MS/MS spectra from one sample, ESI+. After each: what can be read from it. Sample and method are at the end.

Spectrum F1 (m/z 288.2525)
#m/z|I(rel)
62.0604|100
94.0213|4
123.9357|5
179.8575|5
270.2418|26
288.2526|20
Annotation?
C16H34NO3+; most likely C16H33NO3 as [M+H]+. No structure assigned. Confidence 0.89. Elutes at 11.6 min.
Structure candidates for C16H33NO3 [M+H]+, most likely first: 3-hydroxy-N-(2-hydroxyethyl)tetradecanamide, CCCCCCCCCCCC(O)CC(=O)NCCO (in silico): 17% | not listed: 83%
Peak formulas, by exact mass: 288.2526 = C16H34NO3+ (precursor) | 270.2418 = C16H32NO2+ loss of H2O | 62.0604 = C2H8NO+

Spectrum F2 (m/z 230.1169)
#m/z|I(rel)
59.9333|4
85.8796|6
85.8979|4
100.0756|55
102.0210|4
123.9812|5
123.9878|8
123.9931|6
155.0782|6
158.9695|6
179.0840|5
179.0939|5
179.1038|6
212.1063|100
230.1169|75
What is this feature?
Tentative composition C14H16NO2+. Confidence 0.83. Elutes at 11.6 min.
Peak formulas, by exact mass: 230.1169 = C14H16NO2+ (precursor) | 212.1063 = C14H14NO+ loss of H2O | 100.0756 = C5H10NO+

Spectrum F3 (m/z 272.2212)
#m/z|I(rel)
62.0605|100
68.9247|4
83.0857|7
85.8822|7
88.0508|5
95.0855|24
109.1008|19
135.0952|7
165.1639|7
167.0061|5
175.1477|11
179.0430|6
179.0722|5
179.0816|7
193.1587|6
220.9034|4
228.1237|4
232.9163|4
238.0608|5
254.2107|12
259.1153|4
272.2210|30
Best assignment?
C15H30NO3+; most likely C15H29NO3 as [M+H]+. No structure assigned. Confidence 0.82. Elutes at 11.6 min.
Structure candidates for C15H29NO3 [M+H]+, most likely first: CC(=O)CCCCCCCCCCC(=O)NCCO (in silico): 14% | not listed: 86%
Peak formulas, by exact mass: 272.2210 = C15H30NO3+ (precursor) | 254.2107 = C15H28NO2+ loss of H2O | 193.1587 = C13H21O+ loss of C2H9NO2 | 175.1477 = C13H19+ loss of C2H11NO3 | 165.1639 = C12H21+ | 109.1008 = C8H13+ | 95.0855 = C7H11+ | 83.0857 = C6H11+ | 62.0605 = C2H8NO+

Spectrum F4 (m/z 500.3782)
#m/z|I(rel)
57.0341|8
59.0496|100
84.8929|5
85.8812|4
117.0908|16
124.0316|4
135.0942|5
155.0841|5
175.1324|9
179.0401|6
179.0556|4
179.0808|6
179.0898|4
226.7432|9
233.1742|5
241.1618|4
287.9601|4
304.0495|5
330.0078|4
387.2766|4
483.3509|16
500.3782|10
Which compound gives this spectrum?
Likely PPG (8), CC(O)COC(C)COC(C)COC(C)COC(C)COC(C)COC(C)COC(C)CO (C24H50O9, [M+NH4]+). This scan alone may not settle the call. Confidence 0.77. Elutes at 11.6 min.
Structure candidates for C24H50O9 [M+NH4]+, most likely first: PPG (8), CC(O)COC(C)COC(C)COC(C)COC(C)COC(C)COC(C)COC(C)CO: 77% | not listed: 23%
Peak formulas, by exact mass: 500.3782 = C24H54NO9+ (precursor) | 483.3509 = C24H51O9+ loss of NH3 | 233.1742 = C12H25O4+ | 179.0556 = C6H11O6+ | 175.1324 = C9H19O3+ | 117.0908 = C6H13O2+ | 59.0496 = C3H7O+ | 57.0341 = C3H5O+

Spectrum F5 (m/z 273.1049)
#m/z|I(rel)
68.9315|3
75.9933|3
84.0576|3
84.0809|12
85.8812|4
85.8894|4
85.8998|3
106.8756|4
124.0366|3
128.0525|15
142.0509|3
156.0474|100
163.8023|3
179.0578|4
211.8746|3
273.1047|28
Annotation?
Formula candidates: C15H17N2OS+ (44% of fragment height). Top candidate: [M+H]+ of C15H16N2OS. Under C15H17N2OS+: assigned ions: 156.0474 C7H10NOS+, 128.0525 C6H10NS+, 84.0809 C5H10N+. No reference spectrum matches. Elutes at 11.6 min.

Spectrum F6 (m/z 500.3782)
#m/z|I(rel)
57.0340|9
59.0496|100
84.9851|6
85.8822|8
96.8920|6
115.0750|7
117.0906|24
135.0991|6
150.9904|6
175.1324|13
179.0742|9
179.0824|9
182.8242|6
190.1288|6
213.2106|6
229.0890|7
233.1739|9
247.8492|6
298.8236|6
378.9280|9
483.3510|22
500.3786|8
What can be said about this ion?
[M+NH4]+ of C24H50O9; best candidate, uncertain: PPG (8), CC(O)COC(C)COC(C)COC(C)COC(C)COC(C)COC(C)COC(C)CO. Confidence 0.67. Elutes at 11.6 min.
Structure candidates for C24H50O9 [M+NH4]+, most likely first: PPG (8), CC(O)COC(C)COC(C)COC(C)COC(C)COC(C)COC(C)COC(C)CO: 67% | CC(O)COC(C)COC(C)COC(C)COCC(C)OCC(C)OCC(C)OCC(C)O: 6% | not listed: 27%
Peak formulas, by exact mass: 500.3786 = C24H54NO9+ (precursor) | 483.3510 = C24H51O9+ loss of NH3 | 233.1739 = C12H25O4+ | 175.1324 = C9H19O3+ | 117.0906 = C6H13O2+ | 115.0750 = C6H11O2+ | 59.0496 = C3H7O+ | 57.0340 = C3H5O+

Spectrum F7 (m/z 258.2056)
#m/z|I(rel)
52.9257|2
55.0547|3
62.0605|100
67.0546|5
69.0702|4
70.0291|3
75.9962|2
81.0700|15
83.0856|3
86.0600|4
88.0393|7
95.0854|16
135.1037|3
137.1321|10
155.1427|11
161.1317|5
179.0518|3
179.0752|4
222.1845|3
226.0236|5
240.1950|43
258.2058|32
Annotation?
A weak lead: NAE 12:1;O, C14H27NO3, [M+H]+. Confidence 0.61. Elutes at 11.7 min.
Peak formulas, by exact mass: 258.2058 = C14H28NO3+ (precursor) | 240.1950 = C14H26NO2+ loss of H2O | 161.1317 = C12H17+ loss of C2H11NO3 | 155.1427 = C10H19O+ | 137.1321 = C10H17+ | 95.0854 = C7H11+ | 88.0393 = C3H6NO2+ | 86.0600 = C4H8NO+ | 81.0700 = C6H9+ | 67.0546 = C5H7+ | 62.0605 = C2H8NO+

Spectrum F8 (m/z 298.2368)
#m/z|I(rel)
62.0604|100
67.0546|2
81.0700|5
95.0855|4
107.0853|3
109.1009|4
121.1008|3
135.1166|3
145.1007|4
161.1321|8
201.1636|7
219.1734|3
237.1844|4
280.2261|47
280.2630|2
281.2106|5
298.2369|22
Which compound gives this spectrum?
A weak lead: NAE 15:2;O, C17H31NO3, [M+H]+. Confidence 0.70. Elutes at 11.7 min.
Peak formulas, by exact mass: 298.2369 = C17H32NO3+ (precursor) | 281.2106 = C17H29O3+ loss of NH3 | 280.2261 = C17H30NO2+ loss of H2O | 201.1636 = C15H21+ loss of C2H11NO3 | 161.1321 = C12H17+ | 109.1009 = C8H13+ | 81.0700 = C6H9+ | 62.0604 = C2H8NO+

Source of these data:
This injection: run type: pooled QC; method: positive ionization, MS/MS, C18 HPLC-HRMS
Data set: Comparative metabolomics with Metaboseek reveals functions of peroxisomal alpha-oxidation in C. elegans
